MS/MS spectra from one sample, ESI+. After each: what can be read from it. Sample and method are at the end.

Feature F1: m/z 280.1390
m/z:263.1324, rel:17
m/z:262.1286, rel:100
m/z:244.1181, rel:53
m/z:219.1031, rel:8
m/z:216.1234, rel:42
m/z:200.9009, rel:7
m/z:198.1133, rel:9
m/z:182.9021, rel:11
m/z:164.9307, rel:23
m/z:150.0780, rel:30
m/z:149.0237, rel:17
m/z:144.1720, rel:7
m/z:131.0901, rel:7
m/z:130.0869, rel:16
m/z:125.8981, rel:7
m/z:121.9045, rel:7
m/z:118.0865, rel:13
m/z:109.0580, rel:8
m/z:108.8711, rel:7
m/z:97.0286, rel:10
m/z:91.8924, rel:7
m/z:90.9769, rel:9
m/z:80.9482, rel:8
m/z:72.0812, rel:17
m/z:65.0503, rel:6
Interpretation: Ion C11H22NO7+, likely [M+H]+ of C11H21NO7; structure open. Likely class: Carboxylic acids and derivatives. RT = 45 s.
Candidates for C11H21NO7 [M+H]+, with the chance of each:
- N-(1-Deoxy-1-fructosyl)valine, CC(C)C(NCC1(O)OC(CO)C(O)C1O)C(=O)O: 12%
- N-(1-deoxy-fructopyranos-1-yl)-valine betaine, CC(C)C(NCC1(O)OCC(O)C(O)C1O)C(=O)O: 10%
- CC(C)C(NCC(=O)C(O)C(O)C(O)CO)C(=O)O: 7%
- something else: 71%
Annotated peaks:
- 262.1286 C11H20NO6+ loss of H2O
- 244.1181 C11H18NO5+ loss of 2 H2O
- 216.1234 C10H18NO4+ loss of CH2O2 + H2O
- 198.1133 C10H16NO3+ loss of CH6O4
- 149.0237 C8H5O3+
- 130.0869 C6H12NO2+
- 118.0865 C5H12NO2+
- 97.0286 C5H5O2+
- 72.0812 C4H10N+

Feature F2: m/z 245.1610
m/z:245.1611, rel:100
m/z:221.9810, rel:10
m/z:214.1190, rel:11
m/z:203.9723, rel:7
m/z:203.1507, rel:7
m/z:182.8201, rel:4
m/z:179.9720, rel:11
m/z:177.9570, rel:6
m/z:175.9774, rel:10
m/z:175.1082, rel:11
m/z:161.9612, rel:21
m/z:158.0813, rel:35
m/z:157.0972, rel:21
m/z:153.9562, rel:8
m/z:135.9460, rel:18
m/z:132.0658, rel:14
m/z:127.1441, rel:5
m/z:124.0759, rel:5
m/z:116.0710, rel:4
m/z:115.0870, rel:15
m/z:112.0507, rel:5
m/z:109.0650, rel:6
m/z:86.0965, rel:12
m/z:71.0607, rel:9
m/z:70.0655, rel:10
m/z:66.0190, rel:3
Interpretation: Ion C10H21N4O3+, likely [M+H]+ of C10H20N4O3; structure open. Likely class: Carboxylic acids and derivatives. RT = 58 s.
Candidates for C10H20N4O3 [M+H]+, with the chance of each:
- CN=C(NC)NCCCC(NC(C)=O)C(=O)O (in silico): 15%
- something else: 85%
Annotated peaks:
- 245.1611 C10H21N4O3+ (precursor)
- 214.1190 C9H16N3O3+ loss of CH5N
- 203.1507 C8H19N4O2+ loss of C2H2O
- 175.1082 C7H15N2O3+ loss of C3H6N2
- 158.0813 C7H12NO3+ loss of C3H9N3
- 157.0972 C7H13N2O2+ loss of C3H8N2O
- 132.0658 C5H10NO3+
- 124.0759 C7H10NO+
- 116.0710 C5H10NO2+
- 115.0870 C5H11N2O+
- 112.0507 C4H6N3O+
- 109.0650 C7H9O+
- 86.0965 C5H12N+
- 71.0607 C3H7N2+
- 70.0655 C4H8N+

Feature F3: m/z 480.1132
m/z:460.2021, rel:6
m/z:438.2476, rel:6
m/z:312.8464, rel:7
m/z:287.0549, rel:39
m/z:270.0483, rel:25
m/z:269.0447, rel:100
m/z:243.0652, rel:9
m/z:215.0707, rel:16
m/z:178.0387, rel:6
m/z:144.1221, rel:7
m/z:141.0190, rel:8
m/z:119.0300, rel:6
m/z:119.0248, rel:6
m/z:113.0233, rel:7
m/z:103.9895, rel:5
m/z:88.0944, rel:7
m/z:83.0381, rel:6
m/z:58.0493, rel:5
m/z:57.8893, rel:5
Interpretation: Low-mass fragments fit 141.0190 C6H5O4+, 113.0233 C5H5O3+. RT = 212 s

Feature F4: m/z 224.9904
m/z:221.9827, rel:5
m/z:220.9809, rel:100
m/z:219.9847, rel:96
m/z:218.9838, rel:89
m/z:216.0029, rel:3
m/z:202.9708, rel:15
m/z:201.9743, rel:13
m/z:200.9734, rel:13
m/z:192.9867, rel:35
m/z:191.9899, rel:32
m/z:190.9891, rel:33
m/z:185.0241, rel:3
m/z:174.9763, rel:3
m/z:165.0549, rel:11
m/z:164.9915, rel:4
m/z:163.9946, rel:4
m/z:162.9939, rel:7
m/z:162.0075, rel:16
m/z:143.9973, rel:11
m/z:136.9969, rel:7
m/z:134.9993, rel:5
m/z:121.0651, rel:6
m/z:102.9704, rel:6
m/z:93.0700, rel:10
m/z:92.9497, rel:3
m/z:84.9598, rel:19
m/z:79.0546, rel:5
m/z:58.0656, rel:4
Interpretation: Reads as iron adduct ion (FeC8H11NOS+). RT = 33 s

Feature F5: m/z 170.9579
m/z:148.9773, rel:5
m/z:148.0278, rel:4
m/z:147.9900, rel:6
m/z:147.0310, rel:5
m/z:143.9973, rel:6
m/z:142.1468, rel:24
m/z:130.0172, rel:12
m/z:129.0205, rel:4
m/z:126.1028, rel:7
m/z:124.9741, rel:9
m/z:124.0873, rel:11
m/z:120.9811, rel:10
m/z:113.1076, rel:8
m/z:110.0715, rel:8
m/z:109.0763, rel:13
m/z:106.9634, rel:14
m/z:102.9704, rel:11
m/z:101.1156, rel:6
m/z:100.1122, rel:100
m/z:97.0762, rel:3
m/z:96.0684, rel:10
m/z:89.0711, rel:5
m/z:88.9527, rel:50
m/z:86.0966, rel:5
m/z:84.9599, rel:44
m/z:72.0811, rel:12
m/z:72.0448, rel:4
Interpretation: Unassigned. RT = 35 s

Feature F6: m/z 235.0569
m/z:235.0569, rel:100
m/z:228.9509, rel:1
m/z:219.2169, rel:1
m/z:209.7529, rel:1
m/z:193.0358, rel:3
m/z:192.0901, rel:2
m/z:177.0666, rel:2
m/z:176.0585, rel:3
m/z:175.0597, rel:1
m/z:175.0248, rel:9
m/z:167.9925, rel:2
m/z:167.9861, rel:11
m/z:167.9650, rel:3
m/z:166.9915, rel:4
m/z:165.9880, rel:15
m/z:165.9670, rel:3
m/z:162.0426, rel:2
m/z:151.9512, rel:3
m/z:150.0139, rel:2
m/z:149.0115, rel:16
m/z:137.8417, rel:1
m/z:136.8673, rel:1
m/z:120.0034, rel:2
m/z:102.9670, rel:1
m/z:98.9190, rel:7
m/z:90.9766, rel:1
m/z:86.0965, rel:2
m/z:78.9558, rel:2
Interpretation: Best ion formula, uncertain: C6H13KN4NaO2+. Another ion of the same compound would help confirm this. RT = 37 s

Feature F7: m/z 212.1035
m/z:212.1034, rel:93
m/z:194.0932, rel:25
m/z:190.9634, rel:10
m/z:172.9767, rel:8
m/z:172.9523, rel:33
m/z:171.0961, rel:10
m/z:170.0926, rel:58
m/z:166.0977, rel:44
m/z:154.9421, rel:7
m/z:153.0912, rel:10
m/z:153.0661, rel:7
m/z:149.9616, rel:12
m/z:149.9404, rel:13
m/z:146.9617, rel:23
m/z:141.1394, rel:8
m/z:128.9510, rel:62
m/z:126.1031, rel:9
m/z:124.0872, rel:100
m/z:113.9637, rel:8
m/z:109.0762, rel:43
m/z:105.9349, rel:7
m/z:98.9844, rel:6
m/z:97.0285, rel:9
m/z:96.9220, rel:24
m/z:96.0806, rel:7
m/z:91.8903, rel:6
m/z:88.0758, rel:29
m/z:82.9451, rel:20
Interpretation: Tentatively N-Acetyl-3-methylhistidine, CC(=O)NC(Cc1cncn1C)C(=O)O (C9H13N3O3, [M+H]+). Likely class: Carboxylic acids and derivatives. RT = 44 s.
Candidates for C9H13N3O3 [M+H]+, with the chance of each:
- N-Acetyl-3-methylhistidine, CC(=O)NC(Cc1cncn1C)C(=O)O: 52%
- N-Acetyl-1-methyl-histidine, CC(=O)NC(Cc1cn(C)cn1)C(=O)O: 13%
- something else: 35%
Annotated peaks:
- 212.1034 C9H14N3O3+ (precursor)
- 194.0932 C9H12N3O2+ loss of H2O
- 170.0926 C7H12N3O2+ loss of C2H2O
- 166.0977 C8H12N3O+ loss of CH2O2
- 153.0661 C7H9N2O2+ loss of C2H5NO
- 126.1031 C6H12N3+ loss of C3H2O3
- 124.0872 C6H10N3+ loss of C3H4O3
- 109.0762 C6H9N2+
- 97.0285 C5H5O2+
- 96.0806 C6H10N+
- 88.0758 C4H10NO+

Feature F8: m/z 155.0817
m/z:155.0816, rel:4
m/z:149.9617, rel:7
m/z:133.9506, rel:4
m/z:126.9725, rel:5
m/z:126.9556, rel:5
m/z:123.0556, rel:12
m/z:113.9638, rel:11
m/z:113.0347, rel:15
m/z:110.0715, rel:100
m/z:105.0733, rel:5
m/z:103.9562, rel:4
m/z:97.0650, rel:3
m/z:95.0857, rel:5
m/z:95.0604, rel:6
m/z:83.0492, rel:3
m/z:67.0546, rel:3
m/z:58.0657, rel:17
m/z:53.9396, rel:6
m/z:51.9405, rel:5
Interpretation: Best ion formula, uncertain: C7H11N2O2+. RT = 57 s

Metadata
Organism or sample type: Rattus norvegicus
Mass spectrometer: Q Exactive
Sex: female
Project: Nicotine Feeding Response Metabolomics
